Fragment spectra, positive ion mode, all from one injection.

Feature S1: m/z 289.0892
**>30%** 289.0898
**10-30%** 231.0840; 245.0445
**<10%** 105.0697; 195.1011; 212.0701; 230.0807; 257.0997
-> Ion formula probably C10H18NaO8+. RT 42 s.

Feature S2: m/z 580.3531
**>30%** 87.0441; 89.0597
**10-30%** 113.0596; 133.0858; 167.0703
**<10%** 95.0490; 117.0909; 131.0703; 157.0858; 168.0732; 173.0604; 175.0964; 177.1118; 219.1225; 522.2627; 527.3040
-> Ion formula probably C24H54NO14+. Class: Organooxygen compounds. RT 166 s.
Candidates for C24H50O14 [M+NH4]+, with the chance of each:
- 0.20 OCCOCCOCCOCCOCCOCCOCCOCCOCCOCCOCCOCCOO
- 0.04 OCCOCCOCCOCCOCCOCCOOCCOCCOCCOCCOCCOCCO
- 0.76 other
Annotated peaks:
- 87.0441 = C4H7O2+
- 89.0597 = C4H9O2+
- 113.0596 = C6H9O2+
- 131.0703 = C6H11O3+
- 133.0858 = C6H13O3+
- 167.0703 = C9H11O3+

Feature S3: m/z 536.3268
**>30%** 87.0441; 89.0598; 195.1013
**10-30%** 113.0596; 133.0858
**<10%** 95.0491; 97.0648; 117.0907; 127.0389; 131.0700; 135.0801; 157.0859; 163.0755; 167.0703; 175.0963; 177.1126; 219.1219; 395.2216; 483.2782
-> C22H50NO13+; most likely C22H46O13 as [M+NH4]+. No structure assigned. RT 162 s.
Annotated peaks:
- 87.0441 = C4H7O2+
- 89.0598 = C4H9O2+
- 113.0596 = C6H9O2+
- 131.0700 = C6H11O3+
- 133.0858 = C6H13O3+
- 163.0755 = C10H11O2+
- 177.1126 = C8H17O4+
- 195.1013 = C11H15O3+

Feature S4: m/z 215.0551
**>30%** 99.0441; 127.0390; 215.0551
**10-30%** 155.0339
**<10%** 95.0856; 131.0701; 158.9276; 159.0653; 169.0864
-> C9H11O6+; most likely C9H10O6 as [M+H]+. No structure assigned. RT 82 s.
Candidates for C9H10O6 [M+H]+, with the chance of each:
- 0.10 COC(=O)C=C1OC(=O)C(OC)=C1OC (in silico)
- 0.03 dimethyl 4,5-dioxocyclopentane-1,3-dicarboxylate, COC(=O)C1CC(C(=O)OC)C(=O)C1=O
- 0.03 COC(=O)c1ccc(C(O)C(=O)OC)o1
- 0.84 other
Annotated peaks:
- 99.0441 = C5H7O2+
- 127.0390 = C6H7O3+ loss of C3H4O3
- 131.0701 = C6H11O3+ loss of C3O3
- 155.0339 = C7H7O4+ loss of C2H4O2
- 159.0653 = C7H11O4+ loss of C2O2
- 215.0551 = precursor

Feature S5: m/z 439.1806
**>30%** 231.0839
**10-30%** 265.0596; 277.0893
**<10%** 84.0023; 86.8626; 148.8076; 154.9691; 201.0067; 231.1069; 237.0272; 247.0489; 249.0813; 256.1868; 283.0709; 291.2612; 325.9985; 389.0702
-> Ion formula probably C18H31O12+. This ion alone may not settle the call. Some main peaks are unassigned, so the spectrum may be mixed. RT 23 s.

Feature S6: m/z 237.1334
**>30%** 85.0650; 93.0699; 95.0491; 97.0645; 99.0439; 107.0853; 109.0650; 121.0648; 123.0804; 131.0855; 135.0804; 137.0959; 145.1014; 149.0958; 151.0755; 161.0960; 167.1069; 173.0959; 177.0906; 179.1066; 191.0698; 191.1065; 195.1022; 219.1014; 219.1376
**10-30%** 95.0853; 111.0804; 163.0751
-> Ion formula probably C10H21O6+. RT 126 s.

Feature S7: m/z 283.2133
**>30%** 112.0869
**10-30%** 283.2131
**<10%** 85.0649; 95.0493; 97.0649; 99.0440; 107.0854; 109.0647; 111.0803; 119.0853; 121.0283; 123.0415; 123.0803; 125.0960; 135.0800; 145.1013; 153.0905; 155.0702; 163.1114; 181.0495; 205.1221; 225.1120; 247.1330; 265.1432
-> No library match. Tentative formulas, best first: C14H27N4O2+ 0.14. Small ions: 112.0869 C5H10N3+. RT 172 s.

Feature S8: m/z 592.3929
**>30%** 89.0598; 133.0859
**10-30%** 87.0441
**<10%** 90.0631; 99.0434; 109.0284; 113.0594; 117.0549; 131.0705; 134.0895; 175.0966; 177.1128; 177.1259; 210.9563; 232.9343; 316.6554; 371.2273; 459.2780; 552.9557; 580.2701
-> C26H58NO13+; most likely C26H54O13 as [M+NH4]+. No structure assigned. Class: Organooxygen compounds. RT 192 s.
Candidates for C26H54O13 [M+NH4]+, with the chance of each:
- 0.43 CCOCCOCCOCCOCCOCCOCCOCCOCCOCCOCCOCCOCCO
- 0.05 OCCOCCOCCOCCOCCOCCCCOCCOCCOCCOCCOCCOCCO
- 0.52 other
Annotated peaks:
- 87.0441 = C4H7O2+
- 89.0598 = C4H9O2+
- 133.0859 = C6H13O3+
- 177.1128 = C8H17O4+
- 459.2780 = C20H43O11+

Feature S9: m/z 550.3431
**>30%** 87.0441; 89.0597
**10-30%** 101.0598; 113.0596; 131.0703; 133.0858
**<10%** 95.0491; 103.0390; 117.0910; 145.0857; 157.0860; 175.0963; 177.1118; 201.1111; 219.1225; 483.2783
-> C23H52NO13+; most likely C23H48O13 as [M+NH4]+. No structure assigned. RT 169 s.
Candidates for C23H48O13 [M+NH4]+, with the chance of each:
- 0.18 COC(O)COCCOCCOCCOCCOCCOCCOCCOCCOCCOCCO
- 0.04 OCCOCCOCCOCC(COCCOCCO)(COCCOCCO)COCCOCCO
- 0.78 other
Annotated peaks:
- 87.0441 = C4H7O2+
- 89.0597 = C4H9O2+
- 101.0598 = C5H9O2+
- 103.0390 = C4H7O3+
- 113.0596 = C6H9O2+
- 131.0703 = C6H11O3+
- 133.0858 = C6H13O3+
- 157.0860 = C8H13O3+
- 177.1118 = C8H17O4+

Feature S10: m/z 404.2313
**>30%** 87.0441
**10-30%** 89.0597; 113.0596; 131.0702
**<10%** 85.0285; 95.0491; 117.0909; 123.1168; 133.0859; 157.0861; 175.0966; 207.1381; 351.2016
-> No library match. No confident formula. Small ions: 133.0859 C6H13O3+, 131.0702 C6H11O3+, 113.0596 C6H9O2+, 89.0597 C4H9O2+, 87.0441 C4H7O2+. Commonly read as 89.0597 (polyethylene glycol unit), though other structures fit. RT 137 s.

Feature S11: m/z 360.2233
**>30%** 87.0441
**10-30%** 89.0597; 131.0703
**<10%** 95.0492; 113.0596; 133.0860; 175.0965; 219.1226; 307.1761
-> Ion formula probably C14H34NO9+. This ion alone may not settle the call. RT 129 s.
Annotated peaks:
- 87.0441 = C4H7O2+
- 89.0597 = C4H9O2+
- 113.0596 = C6H9O2+
- 131.0703 = C6H11O3+

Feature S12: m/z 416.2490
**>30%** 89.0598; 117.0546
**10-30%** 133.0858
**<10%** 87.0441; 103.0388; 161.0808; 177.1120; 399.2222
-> [M+NH4]+ of C17H34O10; a weak lead is COC(=O)COCCOCCOCCOCCOCCOCCOCCO or something close to it. Class: Carboxylic acids and derivatives. RT 167 s.
Candidates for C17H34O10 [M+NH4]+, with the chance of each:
- 0.38 COC(=O)COCCOCCOCCOCCOCCOCCOCCO
- 0.62 other
Annotated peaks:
- 87.0441 = C4H7O2+
- 89.0598 = C4H9O2+
- 117.0546 = C5H9O3+
- 133.0858 = C6H13O3+
- 161.0808 = C7H13O4+
- 177.1120 = C8H17O4+
- 399.2222 = C17H35O10+ loss of NH3

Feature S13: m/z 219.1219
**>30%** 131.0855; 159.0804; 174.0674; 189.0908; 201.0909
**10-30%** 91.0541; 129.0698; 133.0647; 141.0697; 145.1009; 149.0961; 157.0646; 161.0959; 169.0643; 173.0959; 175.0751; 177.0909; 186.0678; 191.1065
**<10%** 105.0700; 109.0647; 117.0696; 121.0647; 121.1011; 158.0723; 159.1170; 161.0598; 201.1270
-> Ion formula probably C10H19O5+. This ion alone may not settle the call. Some main peaks are unassigned, so the spectrum may be mixed. RT 158 s.

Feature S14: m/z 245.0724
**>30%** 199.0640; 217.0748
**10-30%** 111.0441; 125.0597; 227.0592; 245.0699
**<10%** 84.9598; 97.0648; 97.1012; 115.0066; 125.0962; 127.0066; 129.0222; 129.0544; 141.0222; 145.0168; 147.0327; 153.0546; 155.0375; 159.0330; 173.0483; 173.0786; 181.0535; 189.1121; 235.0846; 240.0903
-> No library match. No confident formula. RT 56 s.

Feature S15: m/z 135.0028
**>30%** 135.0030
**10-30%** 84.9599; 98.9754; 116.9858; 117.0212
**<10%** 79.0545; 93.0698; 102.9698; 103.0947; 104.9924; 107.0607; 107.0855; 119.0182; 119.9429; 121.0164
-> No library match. No confident formula. Losses from the precursor: CH2O to 104.9924. RT 22 s.

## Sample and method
Source given for the study: Homo sapiens
MS platform: Q Exactive
Study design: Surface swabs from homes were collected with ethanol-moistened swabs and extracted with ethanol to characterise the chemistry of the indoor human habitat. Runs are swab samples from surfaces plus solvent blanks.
Extract: ethanol
Setting: house
Material: surface swab
Dataset: Homechem LCMS data
